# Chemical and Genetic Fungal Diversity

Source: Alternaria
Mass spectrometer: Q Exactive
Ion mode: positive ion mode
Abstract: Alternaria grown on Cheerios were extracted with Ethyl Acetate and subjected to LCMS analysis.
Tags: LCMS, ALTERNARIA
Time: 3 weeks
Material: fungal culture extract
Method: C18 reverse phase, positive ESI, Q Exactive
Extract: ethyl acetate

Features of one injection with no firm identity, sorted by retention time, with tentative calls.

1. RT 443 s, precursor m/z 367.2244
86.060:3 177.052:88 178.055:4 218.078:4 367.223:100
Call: Best ion formula, uncertain: C22H32NaO3+. Class: Prenol lipids.
Assigned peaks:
367.223 = C22H32NaO3+ (precursor)
177.052 = C8H10NaO3+
Candidates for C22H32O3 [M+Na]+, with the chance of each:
Tricycloalternarene 4a, COC1CCC(=O)C2=C1OC1(C)CC=C(C(C)CCC=C(C)C)C1C2 19%
Tricycloalternarene 4b, COC1CCC2=C(CC3C(C(C)CCC=C(C)C)=CCC3(C)O2)C1=O 16%
something else 65%

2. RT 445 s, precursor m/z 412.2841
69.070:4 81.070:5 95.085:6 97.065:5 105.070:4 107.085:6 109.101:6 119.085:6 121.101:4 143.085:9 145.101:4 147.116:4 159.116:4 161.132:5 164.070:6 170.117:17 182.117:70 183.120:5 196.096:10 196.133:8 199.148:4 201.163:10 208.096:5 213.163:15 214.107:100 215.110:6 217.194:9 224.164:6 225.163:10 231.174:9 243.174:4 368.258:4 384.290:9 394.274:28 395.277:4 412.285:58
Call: The ion is C26H38NO3+. Class: Prenol lipids.
Assigned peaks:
412.285 = C26H38NO3+ (precursor)
394.274 = C26H36NO2+ loss of H2O
384.290 = C25H38NO2+ loss of CO
243.174 = C17H23O+
231.174 = C16H23O+
225.163 = C17H21+
224.164 = C13H22NO2+
217.194 = C16H25+
213.163 = C16H21+
208.096 = C11H14NO3+
201.163 = C15H21+
196.133 = C11H18NO2+
196.096 = C10H14NO3+
182.117 = C10H16NO2+
170.117 = C9H16NO2+
164.070 = C9H10NO2+
161.132 = C12H17+
147.116 = C11H15+
145.101 = C11H13+
143.085 = C11H11+
121.101 = C9H13+
119.085 = C9H11+
109.101 = C8H13+
107.085 = C8H11+
97.065 = C6H9O+
95.085 = C7H11+
81.070 = C6H9+
69.070 = C5H9+

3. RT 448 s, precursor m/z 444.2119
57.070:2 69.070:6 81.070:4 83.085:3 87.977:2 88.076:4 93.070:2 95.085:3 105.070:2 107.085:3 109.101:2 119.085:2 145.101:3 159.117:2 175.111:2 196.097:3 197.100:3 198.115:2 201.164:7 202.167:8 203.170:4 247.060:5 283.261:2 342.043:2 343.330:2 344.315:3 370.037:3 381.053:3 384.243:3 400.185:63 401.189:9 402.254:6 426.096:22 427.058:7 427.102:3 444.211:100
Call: By mass alone: 88.076 C4H10NO+, 81.070 C6H9+, 69.070 C5H9+. Formula: undetermined. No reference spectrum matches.

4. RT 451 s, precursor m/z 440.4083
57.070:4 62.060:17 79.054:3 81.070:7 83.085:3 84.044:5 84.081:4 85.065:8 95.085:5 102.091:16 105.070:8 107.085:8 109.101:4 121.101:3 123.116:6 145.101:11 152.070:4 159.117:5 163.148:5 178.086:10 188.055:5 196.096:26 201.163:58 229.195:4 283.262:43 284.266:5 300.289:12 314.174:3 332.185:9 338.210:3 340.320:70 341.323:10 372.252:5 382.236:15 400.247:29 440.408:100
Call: Best ion formula, uncertain: C27H54NO3+.
Assigned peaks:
440.408 = C27H54NO3+ (precursor)
340.320 = C21H42NO2+
300.289 = C18H38NO2+
283.262 = C18H35O2+
229.195 = C17H25+
201.163 = C15H21+
163.148 = C12H19+
159.117 = C12H15+
145.101 = C11H13+
123.116 = C9H15+
121.101 = C9H13+
109.101 = C8H13+
107.085 = C8H11+
105.070 = C8H9+
102.091 = C5H12NO+
95.085 = C7H11+
85.065 = C5H9O+
84.081 = C5H10N+
84.044 = C4H6NO+
83.085 = C6H11+
81.070 = C6H9+
79.054 = C6H7+
62.060 = C2H8NO+
57.070 = C4H9+
Candidates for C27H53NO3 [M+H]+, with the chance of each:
CCCCCCCCCCCCCCCC(=O)OCCN1C(C)(C)CC(O)CC1(C)C (in silico) 14%
something else 86%

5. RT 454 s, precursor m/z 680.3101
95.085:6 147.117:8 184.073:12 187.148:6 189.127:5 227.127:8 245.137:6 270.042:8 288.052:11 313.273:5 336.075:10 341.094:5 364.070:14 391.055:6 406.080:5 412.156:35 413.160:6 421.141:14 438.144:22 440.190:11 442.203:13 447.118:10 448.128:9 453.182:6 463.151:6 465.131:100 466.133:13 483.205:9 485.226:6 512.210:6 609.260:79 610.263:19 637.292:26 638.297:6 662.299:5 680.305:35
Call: By mass alone: 147.117 C11H15+, 95.085 C7H11+. Formula: undetermined. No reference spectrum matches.

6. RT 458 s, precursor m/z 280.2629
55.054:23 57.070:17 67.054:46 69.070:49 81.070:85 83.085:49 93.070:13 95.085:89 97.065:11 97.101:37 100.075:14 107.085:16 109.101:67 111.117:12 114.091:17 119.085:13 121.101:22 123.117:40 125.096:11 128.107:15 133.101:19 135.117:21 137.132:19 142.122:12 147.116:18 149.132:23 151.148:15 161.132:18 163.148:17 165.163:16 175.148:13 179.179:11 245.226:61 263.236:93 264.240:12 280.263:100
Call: A weak lead: FA 18:2 amide, C18H33NO, [M+H]+.
Assigned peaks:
280.263 = C18H34NO+ (precursor)
263.236 = C18H31O+ loss of NH3
245.226 = C18H29+ loss of H2O + NH3
179.179 = C13H23+
165.163 = C12H21+
163.148 = C12H19+
151.148 = C11H19+
149.132 = C11H17+
147.116 = C11H15+
142.122 = C8H16NO+
137.132 = C10H17+
135.117 = C10H15+
133.101 = C10H13+
128.107 = C7H14NO+
125.096 = C8H13O+
123.117 = C9H15+
121.101 = C9H13+
119.085 = C9H11+
114.091 = C6H12NO+
111.117 = C8H15+
109.101 = C8H13+
107.085 = C8H11+
100.075 = C5H10NO+
97.101 = C7H13+
97.065 = C6H9O+
95.085 = C7H11+
93.070 = C7H9+
83.085 = C6H11+
81.070 = C6H9+
69.070 = C5H9+
67.054 = C5H7+
57.070 = C4H9+
55.054 = C4H7+

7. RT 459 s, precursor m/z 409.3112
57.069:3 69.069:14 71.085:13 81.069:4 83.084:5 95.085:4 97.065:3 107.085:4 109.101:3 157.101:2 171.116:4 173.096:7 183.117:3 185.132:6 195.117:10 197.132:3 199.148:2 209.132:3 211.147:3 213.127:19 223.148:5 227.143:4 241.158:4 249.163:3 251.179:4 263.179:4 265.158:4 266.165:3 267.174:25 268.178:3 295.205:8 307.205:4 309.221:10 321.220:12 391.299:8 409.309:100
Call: By mass alone: 171.116 C13H15+, 157.101 C12H13+, 109.101 C8H13+, 107.085 C8H11+, 97.065 C6H9O+, 95.085 C7H11+, 57.069 C4H9+. Formula: undetermined. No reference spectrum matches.

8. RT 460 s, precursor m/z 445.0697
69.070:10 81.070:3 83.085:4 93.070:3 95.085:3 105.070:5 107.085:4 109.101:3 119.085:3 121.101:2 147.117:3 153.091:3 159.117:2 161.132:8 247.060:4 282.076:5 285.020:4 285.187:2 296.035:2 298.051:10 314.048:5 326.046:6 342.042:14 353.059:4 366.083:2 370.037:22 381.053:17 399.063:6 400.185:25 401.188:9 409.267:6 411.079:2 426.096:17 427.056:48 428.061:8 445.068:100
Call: Best ion formula, uncertain: C20H17N2O8S+. This scan alone may not settle the call.

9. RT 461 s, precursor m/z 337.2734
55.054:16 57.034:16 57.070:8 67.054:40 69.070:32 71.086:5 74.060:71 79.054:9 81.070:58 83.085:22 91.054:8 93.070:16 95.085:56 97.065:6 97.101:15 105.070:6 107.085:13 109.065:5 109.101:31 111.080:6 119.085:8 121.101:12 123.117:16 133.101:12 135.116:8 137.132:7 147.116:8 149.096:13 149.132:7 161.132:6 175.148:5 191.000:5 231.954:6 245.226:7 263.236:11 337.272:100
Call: The ion is C21H37O3+.
Assigned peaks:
337.272 = C21H37O3+ (precursor)
263.236 = C18H31O+ loss of C3H6O2
245.226 = C18H29+ loss of C3H8O3
175.148 = C13H19+
161.132 = C12H17+
149.132 = C11H17+
149.096 = C10H13O+
147.116 = C11H15+
137.132 = C10H17+
135.116 = C10H15+
133.101 = C10H13+
123.117 = C9H15+
121.101 = C9H13+
119.085 = C9H11+
111.080 = C7H11O+
109.101 = C8H13+
109.065 = C7H9O+
107.085 = C8H11+
105.070 = C8H9+
97.101 = C7H13+
97.065 = C6H9O+
95.085 = C7H11+
93.070 = C7H9+
91.054 = C7H7+
83.085 = C6H11+
81.070 = C6H9+
79.054 = C6H7+
71.086 = C5H11+
69.070 = C5H9+
67.054 = C5H7+
57.070 = C4H9+
57.034 = C3H5O+
55.054 = C4H7+

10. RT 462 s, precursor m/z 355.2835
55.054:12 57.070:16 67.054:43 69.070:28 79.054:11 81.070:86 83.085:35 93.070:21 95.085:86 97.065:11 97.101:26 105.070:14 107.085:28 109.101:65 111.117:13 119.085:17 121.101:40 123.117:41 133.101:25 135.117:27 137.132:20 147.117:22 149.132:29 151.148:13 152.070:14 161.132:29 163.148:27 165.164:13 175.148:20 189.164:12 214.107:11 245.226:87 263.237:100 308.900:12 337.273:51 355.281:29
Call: C21H39O4+; most likely C21H38O4 as [M+H]+. No structure assigned.
Assigned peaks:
355.281 = C21H39O4+ (precursor)
337.273 = C21H37O3+ loss of H2O
263.237 = C18H31O+ loss of C3H8O3
245.226 = C18H29+
189.164 = C14H21+
175.148 = C13H19+
165.164 = C12H21+
163.148 = C12H19+
161.132 = C12H17+
151.148 = C11H19+
149.132 = C11H17+
147.117 = C11H15+
137.132 = C10H17+
135.117 = C10H15+
133.101 = C10H13+
123.117 = C9H15+
121.101 = C9H13+
119.085 = C9H11+
111.117 = C8H15+
109.101 = C8H13+
107.085 = C8H11+
105.070 = C8H9+
97.101 = C7H13+
97.065 = C6H9O+
95.085 = C7H11+
93.070 = C7H9+
83.085 = C6H11+
81.070 = C6H9+
79.054 = C6H7+
69.070 = C5H9+
67.054 = C5H7+
57.070 = C4H9+
55.054 = C4H7+

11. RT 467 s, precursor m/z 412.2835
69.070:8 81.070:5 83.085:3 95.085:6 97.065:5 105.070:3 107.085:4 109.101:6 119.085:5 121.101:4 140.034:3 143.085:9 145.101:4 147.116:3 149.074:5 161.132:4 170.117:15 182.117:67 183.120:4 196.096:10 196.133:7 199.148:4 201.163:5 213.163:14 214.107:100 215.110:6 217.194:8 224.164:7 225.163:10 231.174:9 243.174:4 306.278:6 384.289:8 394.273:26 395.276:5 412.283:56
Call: The ion is C26H38NO3+. Class: Prenol lipids.
Assigned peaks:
412.283 = C26H38NO3+ (precursor)
394.273 = C26H36NO2+ loss of H2O
384.289 = C25H38NO2+ loss of CO
243.174 = C17H23O+
231.174 = C16H23O+
225.163 = C17H21+
224.164 = C13H22NO2+
217.194 = C16H25+
213.163 = C16H21+
201.163 = C15H21+
196.133 = C11H18NO2+
196.096 = C10H14NO3+
182.117 = C10H16NO2+
170.117 = C9H16NO2+
143.085 = C11H11+
121.101 = C9H13+
119.085 = C9H11+
109.101 = C8H13+
107.085 = C8H11+
97.065 = C6H9O+
95.085 = C7H11+
81.070 = C6H9+
69.070 = C5H9+

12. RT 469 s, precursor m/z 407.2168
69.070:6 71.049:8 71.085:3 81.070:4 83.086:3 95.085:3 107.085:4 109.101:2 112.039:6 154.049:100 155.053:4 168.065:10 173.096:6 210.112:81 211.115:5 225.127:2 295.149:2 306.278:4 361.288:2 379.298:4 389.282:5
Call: By mass alone: 168.065 C8H10NO3+, 154.049 C7H8NO3+, 112.039 C5H6NO2+, 71.049 C4H7O+, 69.070 C5H9+. Candidate ion formulas, none certain: C21H31N2O6+ (score 0.37, explains 76%). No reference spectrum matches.

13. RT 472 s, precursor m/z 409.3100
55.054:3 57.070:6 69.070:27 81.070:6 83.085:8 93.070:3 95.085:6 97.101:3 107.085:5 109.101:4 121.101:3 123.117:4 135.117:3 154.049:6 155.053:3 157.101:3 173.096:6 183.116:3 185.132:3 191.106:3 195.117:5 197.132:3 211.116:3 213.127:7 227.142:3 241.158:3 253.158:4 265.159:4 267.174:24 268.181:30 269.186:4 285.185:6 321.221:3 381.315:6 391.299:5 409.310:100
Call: Best ion formula, uncertain: C28H41O2+. Class: Steroids and steroid derivatives.
Assigned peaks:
409.310 = C28H41O2+ (precursor)
391.299 = C28H39O+ loss of H2O
381.315 = C27H41O+ loss of CO
321.221 = C23H29O+ loss of C5H12O
285.185 = C19H25O2+
268.181 = C19H24O+•
267.174 = C19H23O+
265.159 = C19H21O+
253.158 = C18H21O+
241.158 = C17H21O+
227.142 = C16H19O+
213.127 = C15H17O+
197.132 = C15H17+
195.117 = C15H15+
191.106 = C12H15O2+
185.132 = C14H17+
183.116 = C14H15+
173.096 = C12H13O+
157.101 = C12H13+
135.117 = C10H15+
123.117 = C9H15+
121.101 = C9H13+
109.101 = C8H13+
107.085 = C8H11+
97.101 = C7H13+
95.085 = C7H11+
93.070 = C7H9+
83.085 = C6H11+
81.070 = C6H9+
69.070 = C5H9+
57.070 = C4H9+
55.054 = C4H7+

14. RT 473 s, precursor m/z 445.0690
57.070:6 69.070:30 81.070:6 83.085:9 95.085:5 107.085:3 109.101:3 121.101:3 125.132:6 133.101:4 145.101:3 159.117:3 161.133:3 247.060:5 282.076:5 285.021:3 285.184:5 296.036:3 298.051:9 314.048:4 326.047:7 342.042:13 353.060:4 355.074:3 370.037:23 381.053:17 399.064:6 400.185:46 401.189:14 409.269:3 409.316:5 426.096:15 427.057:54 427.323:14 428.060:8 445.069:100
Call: Neutral losses: CH2O2 to 399.064, CH2O2 + H2O to 381.053, C2H5NO2 to 370.037. By mass alone: 161.133 C12H17+, 159.117 C12H15+, 145.101 C11H13+, 133.101 C10H13+, 125.132 C9H17+, 121.101 C9H13+, 109.101 C8H13+, 107.085 C8H11+, 95.085 C7H11+, 83.085 C6H11+, 81.070 C6H9+, 69.070 C5H9+, 57.070 C4H9+. Formula: undetermined. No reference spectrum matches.

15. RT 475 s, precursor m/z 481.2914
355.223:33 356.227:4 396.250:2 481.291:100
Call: C28H42NaO5+; most likely C28H42O5 as [M+Na]+. No structure assigned. Class: Prenol lipids.
Assigned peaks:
481.291 = C28H42NaO5+ (precursor)
355.223 = C21H32NaO3+
Candidates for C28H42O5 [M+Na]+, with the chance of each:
Chaxine B, CC(C)C(C)C=CC(C)C1CCC2C(=CC(=O)OC3(C)CCC(O)CC3=O)C(=O)CCC21C 30%
CC(C)C(C)C=CC(C)C1CCC2C(=CC(=O)OC3CCC(C)(O)C(=O)C3)C(=O)CCC21C 5%
something else 65%

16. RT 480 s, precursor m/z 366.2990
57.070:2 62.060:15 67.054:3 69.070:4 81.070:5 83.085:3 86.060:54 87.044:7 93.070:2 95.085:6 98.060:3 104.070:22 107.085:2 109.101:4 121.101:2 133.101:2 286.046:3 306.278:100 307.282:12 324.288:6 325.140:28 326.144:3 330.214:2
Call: C22H40NO3+; most likely C22H39NO3 as [M+H]+. No structure assigned. Class: Fatty Acyls.
Assigned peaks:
324.288 = C20H38NO2+ loss of C2H2O
306.278 = C20H36NO+ loss of C2H4O2
104.070 = C4H10NO2+
95.085 = C7H11+
87.044 = C4H7O2+
86.060 = C4H8NO+
81.070 = C6H9+
69.070 = C5H9+
62.060 = C2H8NO+
Candidates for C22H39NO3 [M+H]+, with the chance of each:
CCCCCC=CCC=CCCCCCCCC(=O)NCCOC(C)=O (in silico) 22%
something else 78%
